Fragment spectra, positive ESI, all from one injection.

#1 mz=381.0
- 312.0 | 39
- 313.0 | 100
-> Likely inorganic or metal-containing ion. This scan alone may not settle the call. Estimated probability 0.78. Retention 1758 s. Collision energy 35.

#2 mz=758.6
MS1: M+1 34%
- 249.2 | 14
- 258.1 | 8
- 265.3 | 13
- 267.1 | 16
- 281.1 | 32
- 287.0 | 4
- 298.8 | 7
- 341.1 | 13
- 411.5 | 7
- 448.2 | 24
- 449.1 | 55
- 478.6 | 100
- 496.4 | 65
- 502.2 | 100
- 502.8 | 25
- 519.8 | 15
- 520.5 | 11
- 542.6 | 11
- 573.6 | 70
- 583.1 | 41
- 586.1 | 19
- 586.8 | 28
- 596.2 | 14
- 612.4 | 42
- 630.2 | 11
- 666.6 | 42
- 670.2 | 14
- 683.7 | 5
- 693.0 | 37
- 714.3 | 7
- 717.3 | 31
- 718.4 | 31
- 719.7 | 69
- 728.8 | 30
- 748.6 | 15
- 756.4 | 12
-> Tentative composition C42H81NO8P+. Retention 1772 s. Collision energy 35.

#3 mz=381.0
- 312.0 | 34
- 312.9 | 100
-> Likely inorganic or metal-containing ion. This scan alone may not settle the call. Estimated probability 0.78. Retention 1779 s. Collision energy 35.

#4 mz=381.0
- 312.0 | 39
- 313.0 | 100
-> Likely inorganic or metal-containing ion. This scan alone may not settle the call. Estimated probability 0.78. Retention 1781 s. Collision energy 35.

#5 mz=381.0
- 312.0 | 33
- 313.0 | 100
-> Likely inorganic or metal-containing ion. This scan alone may not settle the call. Estimated probability 0.78. Retention 1790 s. Collision energy 35.

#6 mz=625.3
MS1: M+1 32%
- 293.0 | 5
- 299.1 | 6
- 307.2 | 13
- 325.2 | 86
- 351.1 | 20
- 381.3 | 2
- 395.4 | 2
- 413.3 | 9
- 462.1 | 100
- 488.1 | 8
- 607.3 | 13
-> [M+H]+ of C36H36N2O8; a weak lead is Grossamide or its isomer, COc1cc(C2Oc3c(OC)cc(C=CC(=O)NCCc4ccc(O)cc4)cc3C2C(=O)NCCc2ccc(O)cc2)ccc1O or something close to it. This scan alone may not settle the call. Estimated probability 0.69. Retention 1794 s. Collision energy 35.
Structure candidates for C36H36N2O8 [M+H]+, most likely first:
  Grossamide or its isomer, COc1cc(C2Oc3c(OC)cc(C=CC(=O)NCCc4ccc(O)cc4)cc3C2C(=O)NCCc2ccc(O)cc2)ccc1O: 27%
  Heliotropamide, COc1cc(C=C2C(=O)N(CCc3ccc(O)cc3)C(c3ccc(O)c(OC)c3)C2C(=O)NCCc2ccc(O)cc2)ccc1O: 4%
  COc1ccc(C2Oc3c(O)cc(C=CC(=O)NCCc4ccc(O)cc4)cc3C2C(=O)NCCc2ccc(O)cc2)cc1OC: 4%
  COc1cc(O)cc(C2Oc3c(OC)cc(C=CC(=O)NCCc4ccc(O)cc4)cc3C2C(=O)NCCc2ccc(O)cc2)c1: 3%
  none of these: 62%

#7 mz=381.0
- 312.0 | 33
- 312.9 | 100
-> Likely inorganic or metal-containing ion. This scan alone may not settle the call. Estimated probability 0.78. Retention 1794 s. Collision energy 35.

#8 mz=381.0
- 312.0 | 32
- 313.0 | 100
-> Likely inorganic or metal-containing ion. This scan alone may not settle the call. Estimated probability 0.78. Retention 1799 s. Collision energy 35.

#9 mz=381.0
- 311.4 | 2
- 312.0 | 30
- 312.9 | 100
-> Likely inorganic or metal-containing ion. This scan alone may not settle the call. Estimated probability 0.78. Retention 1801 s. Collision energy 35.

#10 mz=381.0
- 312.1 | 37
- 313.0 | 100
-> Likely inorganic or metal-containing ion. This scan alone may not settle the call. Estimated probability 0.78. Retention 1805 s. Collision energy 35.

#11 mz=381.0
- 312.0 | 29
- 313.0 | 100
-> Likely inorganic or metal-containing ion. This scan alone may not settle the call. Estimated probability 0.78. Retention 1807 s. Collision energy 35.

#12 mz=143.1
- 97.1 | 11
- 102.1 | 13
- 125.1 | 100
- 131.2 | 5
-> Tentative composition C7H15N2O+. Retention 1809 s. Collision energy 35.

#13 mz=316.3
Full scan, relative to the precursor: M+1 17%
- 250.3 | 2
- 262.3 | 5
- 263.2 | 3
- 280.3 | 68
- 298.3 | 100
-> Tentative composition C18H38NO3+. This scan alone may not settle the call. Retention 1822 s. Collision energy 35.

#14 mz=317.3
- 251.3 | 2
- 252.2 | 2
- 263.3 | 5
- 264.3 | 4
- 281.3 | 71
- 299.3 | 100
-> Tentative composition C18H38NO3+. The selected precursor is its M+1 isotope peak. Estimated probability 0.63. Retention 1822 s. Collision energy 35.

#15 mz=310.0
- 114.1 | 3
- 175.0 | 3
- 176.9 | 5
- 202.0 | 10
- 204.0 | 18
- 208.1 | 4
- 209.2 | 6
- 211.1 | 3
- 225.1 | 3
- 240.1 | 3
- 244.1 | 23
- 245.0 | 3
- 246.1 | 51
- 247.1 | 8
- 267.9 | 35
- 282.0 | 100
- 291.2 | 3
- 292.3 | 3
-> Likely inorganic or metal-containing ion. This scan alone may not settle the call. Estimated probability 0.78. Retention 1831 s. Collision energy 35.

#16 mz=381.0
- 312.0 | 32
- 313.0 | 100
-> Likely inorganic or metal-containing ion. This scan alone may not settle the call. Estimated probability 0.78. Retention 1840 s. Collision energy 35.

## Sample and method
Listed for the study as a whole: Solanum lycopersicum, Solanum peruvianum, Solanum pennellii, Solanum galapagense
Instrument: LTQ-FT (Thermo Fisher Scientific)
Sample: organism: Solanum peruvianum; tissue: fruit; cultivar: LA3858
Dataset: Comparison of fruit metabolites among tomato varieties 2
